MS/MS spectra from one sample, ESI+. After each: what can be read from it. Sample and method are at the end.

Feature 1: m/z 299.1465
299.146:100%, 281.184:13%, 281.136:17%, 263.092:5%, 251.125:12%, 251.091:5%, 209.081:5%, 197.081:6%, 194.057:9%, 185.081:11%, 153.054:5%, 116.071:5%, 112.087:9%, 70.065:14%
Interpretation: Precursor loses H2O to 281.136. Small ions: 116.071 C5H10NO2+, 70.065 C4H8N+. Formula: undetermined. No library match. Retention 97 s.

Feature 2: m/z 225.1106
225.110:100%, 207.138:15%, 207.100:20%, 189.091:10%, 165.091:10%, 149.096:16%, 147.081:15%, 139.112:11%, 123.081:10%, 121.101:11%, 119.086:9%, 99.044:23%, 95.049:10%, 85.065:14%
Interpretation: Precursor loses H2O to 207.100. Small ions: 119.086 C9H11+. Formula: undetermined. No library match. Retention 98 s.

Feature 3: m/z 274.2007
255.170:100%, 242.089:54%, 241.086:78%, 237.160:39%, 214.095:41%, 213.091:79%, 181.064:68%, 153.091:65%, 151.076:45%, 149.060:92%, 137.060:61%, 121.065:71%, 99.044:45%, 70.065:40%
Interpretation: Composition C14H28NO4+; not identified further. A better scan would help confirm this. Some main peaks are unassigned, so the spectrum may be mixed. Retention 98 s.

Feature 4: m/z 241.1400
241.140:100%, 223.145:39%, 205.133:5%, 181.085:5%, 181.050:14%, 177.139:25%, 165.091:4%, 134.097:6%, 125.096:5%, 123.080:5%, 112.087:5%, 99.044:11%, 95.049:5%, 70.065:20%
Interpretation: Formula: undetermined. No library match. Retention 99 s.

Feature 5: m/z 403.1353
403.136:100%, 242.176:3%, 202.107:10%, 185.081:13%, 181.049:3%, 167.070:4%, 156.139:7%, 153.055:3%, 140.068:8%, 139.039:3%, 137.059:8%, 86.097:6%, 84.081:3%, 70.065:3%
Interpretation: Small ions: 86.097 C5H12N+, 84.081 C5H10N+, 70.065 C4H8N+. Tentative formulas, best first: C16H23N2O10+ (81% of fragment height); C17H27N2O5S2+ (90% of fragment height). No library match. Retention 100 s.

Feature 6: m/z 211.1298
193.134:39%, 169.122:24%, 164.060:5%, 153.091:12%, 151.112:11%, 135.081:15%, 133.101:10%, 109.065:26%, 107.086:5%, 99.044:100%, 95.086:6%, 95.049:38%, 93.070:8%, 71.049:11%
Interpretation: Small ions: 71.049 C4H7O+. Formula: undetermined. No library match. Retention 100 s.

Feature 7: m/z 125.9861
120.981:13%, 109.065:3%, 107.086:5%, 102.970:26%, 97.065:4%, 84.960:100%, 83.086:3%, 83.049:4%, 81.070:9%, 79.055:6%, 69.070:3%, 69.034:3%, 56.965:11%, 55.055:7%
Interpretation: Reads as calcium adduct ion (CaC3H4NO2+). Estimated probability 0.65. Retention 100 s.

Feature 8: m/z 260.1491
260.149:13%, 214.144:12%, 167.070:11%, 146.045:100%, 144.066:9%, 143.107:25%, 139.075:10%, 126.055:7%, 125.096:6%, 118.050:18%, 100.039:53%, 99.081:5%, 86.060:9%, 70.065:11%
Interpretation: Ion C12H22NO5+, likely [M+H]+ of C12H21NO5; structure open. Class: Carboxylic acids and derivatives. Estimated probability 0.90. Retention 100 s.
Annotated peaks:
70.065 C4H8N+ (loss of C8H14O5)
86.060 C4H8NO+ (loss of C8H14O4)
99.081 C6H11O+ (loss of C6H11NO4)
100.039 C4H6NO2+ (loss of C8H16O3)
118.050 C4H8NO3+ (loss of C8H14O2)
126.055 C6H8NO2+ (loss of C6H14O3)
139.075 C8H11O2+ (loss of C4H11NO3)
143.107 C8H15O2+ (loss of C4H7NO3)
144.066 C6H10NO3+ (loss of C6H12O2)
146.045 C5H8NO4+ (loss of C7H14O)
167.070 C9H11O3+ (loss of C3H11NO2)
214.144 C11H20NO3+ (loss of CH2O2)
260.149 precursor

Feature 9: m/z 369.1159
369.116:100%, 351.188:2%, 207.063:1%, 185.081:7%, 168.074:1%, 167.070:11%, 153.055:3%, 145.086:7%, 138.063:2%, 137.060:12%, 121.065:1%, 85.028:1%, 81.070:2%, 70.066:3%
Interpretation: Precursor loses C6H10O5 to 207.063. Small ions: 85.028 C4H5O2+, 81.070 C6H9+, 70.066 C4H8N+. Formula: undetermined. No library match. Retention 102 s.

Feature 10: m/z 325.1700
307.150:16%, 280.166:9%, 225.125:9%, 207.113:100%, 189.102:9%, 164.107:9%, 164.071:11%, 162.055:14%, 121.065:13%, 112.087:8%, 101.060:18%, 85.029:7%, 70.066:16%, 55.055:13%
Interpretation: Small ions: 164.107 C10H14NO+, 85.029 C4H5O2+, 70.066 C4H8N+, 55.055 C4H7+. Formula: undetermined. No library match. Retention 103 s.

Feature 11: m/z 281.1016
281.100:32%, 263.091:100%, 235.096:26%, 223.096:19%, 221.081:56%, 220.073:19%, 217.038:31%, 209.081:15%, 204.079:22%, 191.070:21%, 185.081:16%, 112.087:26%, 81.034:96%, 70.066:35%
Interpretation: Precursor loses H2O to 263.091, CH2O2 to 235.096, C2H4O2 to 221.081. Small ions: 70.066 C4H8N+. Formula: undetermined. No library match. Retention 105 s.

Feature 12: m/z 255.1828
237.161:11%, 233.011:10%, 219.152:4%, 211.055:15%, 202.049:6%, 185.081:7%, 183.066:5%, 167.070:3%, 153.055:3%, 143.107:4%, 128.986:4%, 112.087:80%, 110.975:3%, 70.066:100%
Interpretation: Ion formula probably C12H23N4O2+. Estimated probability 0.64. Retention 105 s.
Annotated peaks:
70.066 C4H8N+ (loss of C8H15N3O2)
112.087 C5H10N3+ (loss of C7H13NO2)

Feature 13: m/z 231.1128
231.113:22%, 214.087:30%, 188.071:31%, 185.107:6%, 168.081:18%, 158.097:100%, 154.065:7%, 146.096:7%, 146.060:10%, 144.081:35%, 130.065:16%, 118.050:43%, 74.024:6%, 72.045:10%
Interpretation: [M+H]+ of C13H14N2O2; best candidate, uncertain: Tetrahydroharman-3-carboxylic acid, CC1NC(C(=O)O)Cc2c1[nH]c1ccccc21. Class: Harmala alkaloids. Estimated probability 0.52. Retention 106 s.
Annotated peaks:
72.045 C3H6NO+ (loss of C10H9NO)
74.024 C2H4NO2+ (loss of C11H11N)
130.065 C9H8N+ (loss of C4H7NO2)
144.081 C10H10N+ (loss of C3H5NO2)
146.060 C9H8NO+ (loss of C4H7NO)
146.096 C10H12N+ (loss of C3H3NO2)
154.065 C11H8N+ (loss of C2H7NO2)
158.097 C11H12N+ (loss of C2H3NO2)
168.081 C12H10N+ (loss of CH5NO2)
185.107 C12H13N2+ (loss of CH2O2)
188.071 C11H10NO2+ (loss of C2H5N)
214.087 C13H12NO2+ (loss of NH3)
231.113 precursor
Possible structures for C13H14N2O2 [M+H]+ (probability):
Tetrahydroharman-3-carboxylic acid, CC1NC(C(=O)O)Cc2c1[nH]c1ccccc21 52%
something else 48%

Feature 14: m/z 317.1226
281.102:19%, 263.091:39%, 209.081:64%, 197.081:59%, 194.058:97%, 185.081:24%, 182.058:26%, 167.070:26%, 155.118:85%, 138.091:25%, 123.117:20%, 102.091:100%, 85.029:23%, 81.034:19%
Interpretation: Ion C14H21O8+, likely [M+H]+ of C14H20O8; structure open. A better scan would help confirm this. Estimated probability 0.86. Retention 106 s.
Annotated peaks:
81.034 C5H5O+
85.029 C4H5O2+
123.117 C9H15+ (loss of C5H6O8)
167.070 C9H11O3+ (loss of C5H10O5)
182.058 C9H10O4+•
185.081 C9H13O4+ (loss of C5H8O4)
194.058 C10H10O4+•
197.081 C10H13O4+ (loss of C4H8O4)
209.081 C11H13O4+ (loss of C3H8O4)
263.091 C14H15O5+ (loss of 3 H2O)
281.102 C14H17O6+ (loss of 2 H2O)

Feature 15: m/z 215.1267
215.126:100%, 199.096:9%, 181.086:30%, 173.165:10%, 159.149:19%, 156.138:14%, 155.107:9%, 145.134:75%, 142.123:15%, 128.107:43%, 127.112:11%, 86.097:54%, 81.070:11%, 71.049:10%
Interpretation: Precursor loses C2H4O2 to 155.107. Small ions: 86.097 C5H12N+, 81.070 C6H9+, 71.049 C4H7O+. Formula: undetermined. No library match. Retention 108 s.

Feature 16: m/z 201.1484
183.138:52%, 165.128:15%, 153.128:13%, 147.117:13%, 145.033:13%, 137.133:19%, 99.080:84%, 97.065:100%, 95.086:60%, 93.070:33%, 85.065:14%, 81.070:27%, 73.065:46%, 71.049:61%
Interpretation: Precursor loses H2O to 183.138, 2 H2O to 165.128, CH2O2 + H2O to 137.133. Small ions: 137.133 C10H17+, 95.086 C7H11+, 81.070 C6H9+, 71.049 C4H7O+. Formula: undetermined. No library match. Retention 110 s.

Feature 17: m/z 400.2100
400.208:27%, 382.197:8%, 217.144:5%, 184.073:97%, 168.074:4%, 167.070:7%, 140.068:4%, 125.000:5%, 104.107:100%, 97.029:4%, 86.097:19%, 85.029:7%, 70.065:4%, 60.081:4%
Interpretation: A weak lead: LPC 8:0;O, C16H34NO8P, [M+H]+. Estimated probability 0.62. Retention 111 s.
Annotated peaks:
85.029 C4H5O2+
86.097 C5H12N+
104.107 C5H14NO+
125.000 C2H6O4P+
167.070 C9H11O3+
184.073 C5H15NO4P+
217.144 C11H21O4+ (loss of C5H14NO4P)
382.197 C16H33NO7P+ (loss of H2O)
400.208 precursor

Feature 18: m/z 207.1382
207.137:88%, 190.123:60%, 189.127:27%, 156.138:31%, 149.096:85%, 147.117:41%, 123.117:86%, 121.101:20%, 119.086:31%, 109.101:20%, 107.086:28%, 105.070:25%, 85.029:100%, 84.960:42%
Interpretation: Ion C13H19O2+, likely [M+H]+ of C13H18O2; structure open. Estimated probability 0.85. Retention 111 s.
Annotated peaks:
85.029 C4H5O2+ (loss of C9H14)
105.070 C8H9+ (loss of C5H10O2)
107.086 C8H11+ (loss of C5H8O2)
109.101 C8H13+ (loss of C5H6O2)
119.086 C9H11+ (loss of C4H8O2)
123.117 C9H15+ (loss of C4H4O2)
149.096 C10H13O+ (loss of C3H6O)
189.127 C13H17O+ (loss of H2O)
207.137 precursor

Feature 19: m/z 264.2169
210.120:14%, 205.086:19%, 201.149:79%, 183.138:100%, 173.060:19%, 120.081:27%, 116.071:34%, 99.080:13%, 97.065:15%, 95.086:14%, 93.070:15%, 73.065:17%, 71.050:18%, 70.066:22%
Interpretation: Ion formula probably C13H30NO4+. Estimated probability 0.71. Retention 112 s.
Annotated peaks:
71.050 C4H7O+ (loss of C9H23NO3)
73.065 C4H9O+ (loss of C9H21NO3)
93.070 C7H9+ (loss of C6H21NO4)
95.086 C7H11+ (loss of C6H19NO4)
97.065 C6H9O+ (loss of C7H21NO3)
99.080 C6H11O+ (loss of C7H19NO3)
183.138 C11H19O2+ (loss of C2H11NO2)
201.149 C11H21O3+ (loss of C2H9NO)

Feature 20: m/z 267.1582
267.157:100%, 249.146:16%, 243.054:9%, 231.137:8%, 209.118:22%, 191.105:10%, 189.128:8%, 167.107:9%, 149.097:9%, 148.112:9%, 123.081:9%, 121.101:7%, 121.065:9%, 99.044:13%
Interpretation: Precursor loses 2 H2O to 231.137. Small ions: 149.097 C10H13O+, 148.112 C10H14N+. Formula: undetermined. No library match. Retention 113 s.

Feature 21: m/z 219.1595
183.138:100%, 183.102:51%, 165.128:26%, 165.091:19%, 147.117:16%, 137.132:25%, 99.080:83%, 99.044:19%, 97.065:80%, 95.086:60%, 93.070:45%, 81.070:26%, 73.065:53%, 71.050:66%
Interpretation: Precursor loses 2 H2O to 183.138, 3 H2O to 165.128. Small ions: 73.065 C4H9O+, 71.050 C4H7O+. Formula: undetermined. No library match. Retention 113 s.

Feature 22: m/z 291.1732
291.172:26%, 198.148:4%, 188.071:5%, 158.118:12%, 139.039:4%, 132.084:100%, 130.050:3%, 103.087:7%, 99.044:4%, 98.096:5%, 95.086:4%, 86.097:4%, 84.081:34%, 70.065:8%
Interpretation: Ion formula probably C13H27N2O3S+. Estimated probability 0.74. Retention 115 s.
Annotated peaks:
70.065 C4H8N+
84.081 C5H10N+
95.086 C7H11+ (loss of C6H16N2O3S)
98.096 C6H12N+ (loss of C7H15NO3S)
103.087 C4H11N2O+ (loss of C9H16O2S)
132.084 C6H14NS+ (loss of C7H13NO3)
158.118 C8H16NO2+ (loss of C5H11NOS)
198.148 C11H20NO2+ (loss of C2H7NOS)
291.172 precursor

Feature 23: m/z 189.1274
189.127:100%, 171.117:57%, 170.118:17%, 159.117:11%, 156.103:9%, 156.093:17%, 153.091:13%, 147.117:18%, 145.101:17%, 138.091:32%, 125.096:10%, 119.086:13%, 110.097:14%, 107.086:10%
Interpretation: Ion formula probably C13H17O+. Estimated probability 0.70. Retention 115 s.
Annotated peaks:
107.086 C8H11+ (loss of C5H6O)
119.086 C9H11+ (loss of C4H6O)
156.093 C12H12+•
159.117 C12H15+ (loss of CH2O)
171.117 C13H15+ (loss of H2O)
189.127 precursor

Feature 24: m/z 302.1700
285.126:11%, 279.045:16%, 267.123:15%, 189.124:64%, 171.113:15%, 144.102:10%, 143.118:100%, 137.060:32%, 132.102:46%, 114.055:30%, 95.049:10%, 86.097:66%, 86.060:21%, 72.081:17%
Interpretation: Ion C13H24N3O5+, likely [M+H]+ of C13H23N3O5; structure open. Estimated probability 0.72. Retention 116 s.
Annotated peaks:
72.081 C4H10N+
86.060 C4H8NO+
86.097 C5H12N+
95.049 C6H7O+
114.055 C5H8NO2+ (loss of C8H16N2O3)
132.102 C6H14NO2+ (loss of C7H10N2O3)
137.060 C8H9O2+ (loss of C5H15N3O3)
143.118 C7H15N2O+ (loss of C6H9NO4)
144.102 C7H14NO2+ (loss of C6H10N2O3)
171.113 C8H15N2O2+ (loss of C5H9NO3)
189.124 C8H17N2O3+ (loss of C5H7NO2)

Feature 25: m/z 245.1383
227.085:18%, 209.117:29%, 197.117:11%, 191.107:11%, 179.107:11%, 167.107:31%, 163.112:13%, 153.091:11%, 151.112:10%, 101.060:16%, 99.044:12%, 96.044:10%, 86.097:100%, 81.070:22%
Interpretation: Precursor loses 2 H2O to 209.117, 3 H2O to 191.107. Small ions: 86.097 C5H12N+, 81.070 C6H9+. Formula: undetermined. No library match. Retention 116 s.

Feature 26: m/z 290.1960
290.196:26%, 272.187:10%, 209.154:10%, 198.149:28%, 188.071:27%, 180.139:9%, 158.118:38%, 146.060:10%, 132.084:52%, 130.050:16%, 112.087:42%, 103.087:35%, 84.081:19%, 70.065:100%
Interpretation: Ion C14H28NO5+, likely [M+H]+ of C14H27NO5; structure open. A better scan would help confirm this. Estimated probability 0.72. Retention 116 s.
Annotated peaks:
70.065 C4H8N+
84.081 C5H10N+
130.050 C5H8NO3+ (loss of C9H20O2)
146.060 C9H8NO+ (loss of C5H20O4)
158.118 C8H16NO2+ (loss of C6H12O3)
180.139 C11H18NO+ (loss of C3H10O4)
198.149 C11H20NO2+ (loss of C3H8O3)
209.154 C13H21O2+ (loss of CH7NO3)
272.187 C14H26NO4+ (loss of H2O)
290.196 precursor

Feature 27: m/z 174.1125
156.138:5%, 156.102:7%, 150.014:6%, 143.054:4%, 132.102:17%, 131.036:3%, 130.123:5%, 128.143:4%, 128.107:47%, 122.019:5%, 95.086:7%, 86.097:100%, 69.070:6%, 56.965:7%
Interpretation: [M+H]+ of C8H15NO3; a weak lead is N-acetyl-l-leucine, CC(=O)NC(CC(C)C)C(=O)O or something close to it. Class: Carboxylic acids and derivatives. Estimated probability 0.61. Retention 116 s.
Annotated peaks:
69.070 C5H9+ (loss of C3H7NO3)
86.097 C5H12N+ (loss of C3H4O3)
95.086 C7H11+ (loss of CH5NO3)
128.107 C7H14NO+ (loss of CH2O2)
130.123 C7H16NO+ (loss of CO2)
132.102 C6H14NO2+ (loss of C2H2O)
156.102 C8H14NO2+ (loss of H2O)
Possible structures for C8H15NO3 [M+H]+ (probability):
N-acetyl-l-leucine, CC(=O)NC(CC(C)C)C(=O)O 61%
N-Acetyl-allo-isoleucine, CCC(C)C(NC(C)=O)C(=O)O 6%
N-acetyl-d-norleucine, CCCCC(NC(C)=O)C(=O)O 6%
something else 27%

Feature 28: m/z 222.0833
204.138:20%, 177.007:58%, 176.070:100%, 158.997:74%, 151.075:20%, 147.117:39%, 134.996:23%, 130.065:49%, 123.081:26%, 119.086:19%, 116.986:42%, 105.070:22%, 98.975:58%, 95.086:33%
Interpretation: Formula: undetermined. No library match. Retention 117 s.

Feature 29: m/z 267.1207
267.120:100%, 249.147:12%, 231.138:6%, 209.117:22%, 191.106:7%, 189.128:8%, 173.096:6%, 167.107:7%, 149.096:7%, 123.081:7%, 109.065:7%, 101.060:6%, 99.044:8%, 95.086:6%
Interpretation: Ion C12H20NaO5+, likely [M+Na]+ of C12H20O5; structure open. Estimated probability 0.87. Retention 118 s.
Annotated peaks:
95.086 C7H11+ (loss of C5H9NaO5)
99.044 C5H7O2+ (loss of C7H13NaO3)
101.060 C5H9O2+ (loss of C7H11NaO3)
109.065 C7H9O+ (loss of C5H11NaO4)
149.096 C10H13O+ (loss of C2H7NaO4)
167.107 C10H15O2+ (loss of C2H5NaO3)
173.096 C12H13O+ (loss of H7NaO4)
191.106 C12H15O2+ (loss of H5NaO3)
209.117 C12H17O3+ (loss of H3NaO2)
267.120 precursor

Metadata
Species: Homo sapiens
Mass spectrometer: Q Exactive
This injection: clinical group: healthy; extract: ethanol-water (9:1); method: C18 positive ESI, Q Exactive; material: feces
Data set: Amerindians UrbanizationGradient
